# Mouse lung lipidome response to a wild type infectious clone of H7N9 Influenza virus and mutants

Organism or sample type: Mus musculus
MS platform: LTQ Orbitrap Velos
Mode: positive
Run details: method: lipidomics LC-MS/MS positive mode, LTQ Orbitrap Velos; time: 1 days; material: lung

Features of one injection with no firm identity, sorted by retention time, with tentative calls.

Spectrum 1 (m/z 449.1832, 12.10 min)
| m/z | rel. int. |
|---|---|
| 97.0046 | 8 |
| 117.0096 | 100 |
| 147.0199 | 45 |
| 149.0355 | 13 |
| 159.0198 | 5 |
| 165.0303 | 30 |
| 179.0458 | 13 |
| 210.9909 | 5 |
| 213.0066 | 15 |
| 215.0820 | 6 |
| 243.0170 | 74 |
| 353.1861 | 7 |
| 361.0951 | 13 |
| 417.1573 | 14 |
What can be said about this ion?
Best ion formula, uncertain: C20H35O7P2+. Confidence 0.58.
Peaks:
- 97.0046: CH6O3P+
- 147.0199: C5H8O3P+
- 149.0355: C5H10O3P+
- 159.0198: C6H8O3P+
- 165.0303: C5H10O4P+
- 179.0458: C6H12O4P+
- 210.9909: C5H9O5P2+
- 213.0066: C5H11O5P2+
- 215.0820: C10H16O3P+
- 243.0170: C6H13O6P2+
- 353.1861: C19H30O4P+ (CH5O3P lost)
- 361.0951: C15H23O6P2+ (C5H12O lost)
- 417.1573: C19H31O6P2+ (CH4O lost)

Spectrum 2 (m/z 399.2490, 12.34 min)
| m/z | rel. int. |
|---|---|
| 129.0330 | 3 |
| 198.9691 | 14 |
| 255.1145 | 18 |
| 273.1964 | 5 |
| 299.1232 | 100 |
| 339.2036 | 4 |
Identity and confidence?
[M+H]+ of C18H39O7P, probably Tri(butoxyethyl)phosphate, CCCCOCCOP(=O)(OCCOCCCC)OCCOCCCC. Class: Organic phosphoric acids and derivatives. A better scan would help confirm this. Confidence 0.85.
Ranked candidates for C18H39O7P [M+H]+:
- Tri(butoxyethyl)phosphate, CCCCOCCOP(=O)(OCCOCCCC)OCCOCCCC, p=0.85
- not listed, p=0.15
Peaks:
- 299.1232: C11H24O7P+

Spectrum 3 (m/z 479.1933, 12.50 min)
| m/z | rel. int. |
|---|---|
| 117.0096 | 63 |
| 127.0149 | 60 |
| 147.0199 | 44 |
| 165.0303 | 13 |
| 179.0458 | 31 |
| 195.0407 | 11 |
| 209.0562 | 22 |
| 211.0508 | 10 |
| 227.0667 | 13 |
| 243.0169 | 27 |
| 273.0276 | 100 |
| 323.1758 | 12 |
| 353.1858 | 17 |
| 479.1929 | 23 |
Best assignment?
Ion C21H37O8P2+, likely [M+H]+ of C21H36O8P2; structure open. Confidence 0.81.
Ranked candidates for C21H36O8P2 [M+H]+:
- COP(=O)(OC)OCC1(CO)COP(Oc2ccc(C(C)(C)C)cc2C(C)(C)C)OC1 (in silico), p=0.13
- not listed, p=0.87
Peaks:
- 127.0149: C2H8O4P+
- 147.0199: C5H8O3P+
- 165.0303: C5H10O4P+
- 179.0458: C6H12O4P+
- 195.0407: C6H12O5P+
- 209.0562: C7H14O5P+
- 211.0508: C10H12O3P+
- 243.0169: C6H13O6P2+
- 273.0276: C7H15O7P2+
- 323.1758: C18H28O3P+
- 353.1858: C19H30O4P+
- 479.1929: precursor

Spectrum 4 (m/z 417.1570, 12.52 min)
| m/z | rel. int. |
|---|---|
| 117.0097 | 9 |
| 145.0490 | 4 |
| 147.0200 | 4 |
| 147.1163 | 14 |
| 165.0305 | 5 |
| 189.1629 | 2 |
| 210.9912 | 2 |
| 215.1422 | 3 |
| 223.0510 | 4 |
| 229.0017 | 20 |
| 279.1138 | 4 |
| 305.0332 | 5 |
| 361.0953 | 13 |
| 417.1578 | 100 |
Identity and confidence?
Ion C19H31O6P2+, likely [M+H]+ of C19H30O6P2; structure open. Confidence 0.81.
Ranked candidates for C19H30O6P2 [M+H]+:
- CC(C)(C)c1ccc(OP2OCC3(COP(O)OC3)CO2)c(C(C)(C)C)c1, p=0.57
- not listed, p=0.43
Peaks:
- 147.0200: C5H8O3P+
- 147.1163: C11H15+
- 189.1629: C14H21+
- 210.9912: C5H9O5P2+
- 215.1422: C15H19O+
- 223.0510: C11H12O3P+
- 229.0017: C5H11O6P2+
- 279.1138: C15H20O3P+
- 305.0332: C11H15O6P2+
- 361.0953: C15H23O6P2+ (C4H8 lost)
- 417.1578: precursor

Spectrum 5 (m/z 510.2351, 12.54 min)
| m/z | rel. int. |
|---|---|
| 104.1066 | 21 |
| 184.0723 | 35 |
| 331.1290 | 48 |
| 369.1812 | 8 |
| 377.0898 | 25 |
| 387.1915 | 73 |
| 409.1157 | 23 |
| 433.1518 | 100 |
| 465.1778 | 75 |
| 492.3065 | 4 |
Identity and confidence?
Neutral losses: C2H7N to 465.1778. By mass alone: 104.1066 C5H14NO+. Commonly read as 104.1066 (choline), though other structures fit.

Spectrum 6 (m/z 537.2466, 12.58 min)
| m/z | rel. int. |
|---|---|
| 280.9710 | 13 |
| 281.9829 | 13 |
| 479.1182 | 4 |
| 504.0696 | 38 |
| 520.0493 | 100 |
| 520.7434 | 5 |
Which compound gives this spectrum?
Likely siloxane background ion. A better scan would help confirm this. Confidence 0.93.

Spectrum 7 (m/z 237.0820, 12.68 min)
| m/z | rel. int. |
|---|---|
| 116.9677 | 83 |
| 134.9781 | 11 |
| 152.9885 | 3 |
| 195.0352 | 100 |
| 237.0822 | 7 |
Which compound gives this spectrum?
Likely calcium adduct ion: CaC8H21O3S+. Confidence 0.93.

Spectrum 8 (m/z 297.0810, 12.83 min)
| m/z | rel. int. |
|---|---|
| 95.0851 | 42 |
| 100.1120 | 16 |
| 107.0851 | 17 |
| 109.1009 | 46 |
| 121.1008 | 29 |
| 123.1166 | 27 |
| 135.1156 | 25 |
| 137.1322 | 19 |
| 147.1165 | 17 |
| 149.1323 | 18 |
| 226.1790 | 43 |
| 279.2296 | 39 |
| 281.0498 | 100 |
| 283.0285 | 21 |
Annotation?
Likely siloxane background ion. Confidence 0.95.

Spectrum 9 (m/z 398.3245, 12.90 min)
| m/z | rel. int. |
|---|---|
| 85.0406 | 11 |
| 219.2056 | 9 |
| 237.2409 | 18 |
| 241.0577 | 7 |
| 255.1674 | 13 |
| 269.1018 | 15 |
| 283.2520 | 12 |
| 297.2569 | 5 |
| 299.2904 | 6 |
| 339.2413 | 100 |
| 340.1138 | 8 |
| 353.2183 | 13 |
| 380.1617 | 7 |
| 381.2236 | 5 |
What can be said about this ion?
Ion formula C23H44NO4+; adduct and structure open. A better scan would help confirm this.

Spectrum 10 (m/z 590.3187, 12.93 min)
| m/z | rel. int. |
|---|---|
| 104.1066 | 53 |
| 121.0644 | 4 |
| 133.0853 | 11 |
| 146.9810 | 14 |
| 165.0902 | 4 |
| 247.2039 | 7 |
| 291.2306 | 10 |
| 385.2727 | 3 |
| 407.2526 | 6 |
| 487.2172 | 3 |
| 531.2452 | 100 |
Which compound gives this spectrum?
Likely the lipid LPC 22:6 (C30H50NO7P, [M+Na]+). Confidence 0.78.
Peaks:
- 104.1066: C5H14NO+
- 146.9810: C2H5NaO4P+
- 247.2039: C17H27O+
- 291.2306: C19H31O2+
- 531.2452: C27H41NaO7P+ (C3H9N lost)

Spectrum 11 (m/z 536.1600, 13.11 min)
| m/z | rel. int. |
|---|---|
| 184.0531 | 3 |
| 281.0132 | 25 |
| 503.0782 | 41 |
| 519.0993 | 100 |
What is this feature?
Likely siloxane background ion. A better scan would help confirm this. Confidence 0.93.

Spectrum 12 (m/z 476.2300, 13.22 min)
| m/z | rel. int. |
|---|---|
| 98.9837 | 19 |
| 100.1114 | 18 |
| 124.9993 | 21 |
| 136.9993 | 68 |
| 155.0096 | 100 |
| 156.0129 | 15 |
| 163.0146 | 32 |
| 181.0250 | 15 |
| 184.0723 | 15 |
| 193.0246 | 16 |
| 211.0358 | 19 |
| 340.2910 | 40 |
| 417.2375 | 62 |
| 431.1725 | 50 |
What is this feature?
Neutral losses: C2H7N to 431.1725. By mass alone: 100.1114 C6H14N+.

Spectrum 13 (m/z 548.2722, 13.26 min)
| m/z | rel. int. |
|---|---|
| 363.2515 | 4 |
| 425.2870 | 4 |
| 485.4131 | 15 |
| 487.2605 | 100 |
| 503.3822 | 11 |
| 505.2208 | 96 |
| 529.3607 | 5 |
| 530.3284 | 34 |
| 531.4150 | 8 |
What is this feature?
Best ion formula, uncertain: C27H44NNaO7P+. A better scan would help confirm this.

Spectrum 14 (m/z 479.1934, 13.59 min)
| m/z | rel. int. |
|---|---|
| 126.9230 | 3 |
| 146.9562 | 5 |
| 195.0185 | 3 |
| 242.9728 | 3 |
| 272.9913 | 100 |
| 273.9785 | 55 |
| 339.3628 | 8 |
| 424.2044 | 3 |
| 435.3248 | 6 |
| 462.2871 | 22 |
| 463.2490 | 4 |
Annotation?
Ion C21H37O8P2+, likely [M+H]+ of C21H36O8P2; structure open. A better scan would help confirm this. Confidence 0.75.
Ranked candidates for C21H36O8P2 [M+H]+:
- COP(=O)(OC)OCC1(CO)COP(Oc2ccc(C(C)(C)C)cc2C(C)(C)C)OC1 (in silico), p=0.10
- not listed, p=0.90
Peaks:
- 272.9913: C6H11O8P2+

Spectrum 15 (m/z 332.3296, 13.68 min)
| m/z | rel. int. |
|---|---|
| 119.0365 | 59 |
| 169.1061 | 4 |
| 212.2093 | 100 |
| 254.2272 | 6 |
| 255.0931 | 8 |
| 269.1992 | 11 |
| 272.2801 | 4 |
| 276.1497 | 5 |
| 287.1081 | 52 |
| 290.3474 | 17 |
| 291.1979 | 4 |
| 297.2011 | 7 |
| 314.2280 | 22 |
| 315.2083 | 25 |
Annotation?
Ion formula C23H42N+; adduct and structure open. A better scan would help confirm this. Some main peaks are unassigned, so the spectrum may be mixed.

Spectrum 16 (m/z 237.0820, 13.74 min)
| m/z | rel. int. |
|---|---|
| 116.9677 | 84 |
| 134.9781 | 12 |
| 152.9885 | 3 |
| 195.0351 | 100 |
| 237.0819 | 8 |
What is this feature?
Likely calcium adduct ion: CaC8H21O3S+. Confidence 0.93.

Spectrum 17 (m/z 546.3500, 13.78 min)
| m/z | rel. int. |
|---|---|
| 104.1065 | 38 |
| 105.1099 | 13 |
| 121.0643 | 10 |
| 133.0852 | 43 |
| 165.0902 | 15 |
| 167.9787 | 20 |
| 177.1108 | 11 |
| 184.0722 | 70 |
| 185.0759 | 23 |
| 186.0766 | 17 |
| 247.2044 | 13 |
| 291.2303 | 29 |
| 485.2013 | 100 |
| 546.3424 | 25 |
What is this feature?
Best ion formula, uncertain: C26H54NNaO7P+. Class: Glycerophospholipids. Confidence 0.58.
Peaks:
- 104.1065: C5H14NO+
- 121.0643: C8H9O+
- 165.0902: C10H13O2+
- 247.2044: C17H27O+
- 291.2303: C19H31O2+

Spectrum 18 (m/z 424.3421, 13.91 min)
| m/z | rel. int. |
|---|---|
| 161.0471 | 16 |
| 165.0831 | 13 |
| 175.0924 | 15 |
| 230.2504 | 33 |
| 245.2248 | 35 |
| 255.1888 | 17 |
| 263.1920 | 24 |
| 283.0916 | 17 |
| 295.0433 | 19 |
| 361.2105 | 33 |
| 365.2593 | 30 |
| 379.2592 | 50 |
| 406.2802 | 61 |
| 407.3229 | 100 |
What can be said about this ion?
Best ion formula, uncertain: C25H46NO4+. A better scan would help confirm this. Some main peaks are unassigned, so the spectrum may be mixed.

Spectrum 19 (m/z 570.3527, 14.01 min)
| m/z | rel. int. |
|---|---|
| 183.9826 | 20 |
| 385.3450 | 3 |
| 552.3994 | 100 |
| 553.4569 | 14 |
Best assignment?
Ion formula C30H53NO7P+; adduct and structure open. A better scan would help confirm this. Some main peaks are unassigned, so the spectrum may be mixed.

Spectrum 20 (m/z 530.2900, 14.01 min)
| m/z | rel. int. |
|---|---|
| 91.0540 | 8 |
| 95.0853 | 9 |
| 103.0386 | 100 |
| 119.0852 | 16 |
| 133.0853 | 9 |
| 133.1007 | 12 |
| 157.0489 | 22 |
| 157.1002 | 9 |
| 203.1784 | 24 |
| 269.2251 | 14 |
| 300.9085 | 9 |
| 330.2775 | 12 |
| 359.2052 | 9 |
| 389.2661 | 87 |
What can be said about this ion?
By mass alone: 157.1002 C12H13+, 133.1007 C10H13+, 133.0853 C6H13O3+, 119.0852 C9H11+, 103.0386 C4H7O3+, 95.0853 C7H11+, 91.0540 C7H7+. Ranked ion formulas (unconfirmed): C30H44NO5S+ 0.22.

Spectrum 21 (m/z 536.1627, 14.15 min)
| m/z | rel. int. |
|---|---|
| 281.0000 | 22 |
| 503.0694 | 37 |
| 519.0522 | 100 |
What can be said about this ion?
Likely siloxane background ion. A better scan would help confirm this. Confidence 0.93.

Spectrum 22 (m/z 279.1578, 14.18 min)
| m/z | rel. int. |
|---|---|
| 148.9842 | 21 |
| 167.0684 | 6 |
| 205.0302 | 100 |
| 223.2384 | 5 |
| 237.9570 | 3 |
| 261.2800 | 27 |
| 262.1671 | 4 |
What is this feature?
Ion formula C16H23O4+; adduct and structure open. A better scan would help confirm this. Some main peaks are unassigned, so the spectrum may be mixed.

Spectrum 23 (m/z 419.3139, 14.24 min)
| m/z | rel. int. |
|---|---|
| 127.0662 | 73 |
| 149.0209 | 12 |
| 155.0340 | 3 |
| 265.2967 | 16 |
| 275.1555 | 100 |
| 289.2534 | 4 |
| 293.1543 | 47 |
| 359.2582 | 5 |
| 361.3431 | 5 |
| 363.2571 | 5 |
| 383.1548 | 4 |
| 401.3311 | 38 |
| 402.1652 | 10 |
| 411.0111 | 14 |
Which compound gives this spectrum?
Best ion formula, uncertain: C26H43O4+. A better scan would help confirm this. Some main peaks are unassigned, so the spectrum may be mixed.

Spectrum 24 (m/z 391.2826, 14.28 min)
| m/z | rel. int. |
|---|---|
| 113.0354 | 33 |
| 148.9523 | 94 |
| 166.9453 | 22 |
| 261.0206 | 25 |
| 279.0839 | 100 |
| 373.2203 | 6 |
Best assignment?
Best ion formula, uncertain: C24H39O4+. A better scan would help confirm this. Some main peaks are unassigned, so the spectrum may be mixed.

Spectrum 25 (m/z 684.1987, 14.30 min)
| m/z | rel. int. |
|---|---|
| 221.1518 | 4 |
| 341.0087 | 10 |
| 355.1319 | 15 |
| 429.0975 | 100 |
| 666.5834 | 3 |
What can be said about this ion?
Likely siloxane background ion. A better scan would help confirm this. Confidence 0.93.

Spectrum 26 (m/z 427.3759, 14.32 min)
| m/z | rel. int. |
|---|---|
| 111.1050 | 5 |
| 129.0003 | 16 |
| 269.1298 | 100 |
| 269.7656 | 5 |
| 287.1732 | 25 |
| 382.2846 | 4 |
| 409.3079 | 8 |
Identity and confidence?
Ion formula C26H51O4+; adduct and structure open. A better scan would help confirm this. Some main peaks are unassigned, so the spectrum may be mixed.

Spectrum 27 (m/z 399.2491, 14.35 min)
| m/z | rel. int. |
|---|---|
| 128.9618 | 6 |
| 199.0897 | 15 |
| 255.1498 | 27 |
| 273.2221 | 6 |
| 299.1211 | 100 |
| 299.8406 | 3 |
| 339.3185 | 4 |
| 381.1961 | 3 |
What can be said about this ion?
Ion formula C18H40O7P+; adduct and structure open. A better scan would help confirm this. Some main peaks are unassigned, so the spectrum may be mixed.

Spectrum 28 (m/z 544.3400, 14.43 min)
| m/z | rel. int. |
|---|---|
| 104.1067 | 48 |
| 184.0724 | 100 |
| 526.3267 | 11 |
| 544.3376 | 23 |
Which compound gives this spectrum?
Likely the lipid LPC 20:4 (C28H50NO7P, [M+H]+). Confidence 0.89.
Peaks:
- 104.1067: C5H14NO+
- 184.0724: C5H15NO4P+
- 526.3267: C28H49NO6P+ (H2O lost)
- 544.3376: precursor

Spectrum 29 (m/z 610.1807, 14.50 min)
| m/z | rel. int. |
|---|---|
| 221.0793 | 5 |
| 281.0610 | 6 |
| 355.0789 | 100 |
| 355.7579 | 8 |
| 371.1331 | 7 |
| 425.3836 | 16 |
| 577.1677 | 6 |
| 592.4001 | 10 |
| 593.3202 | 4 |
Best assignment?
Likely siloxane background ion. A better scan would help confirm this. Confidence 0.93.
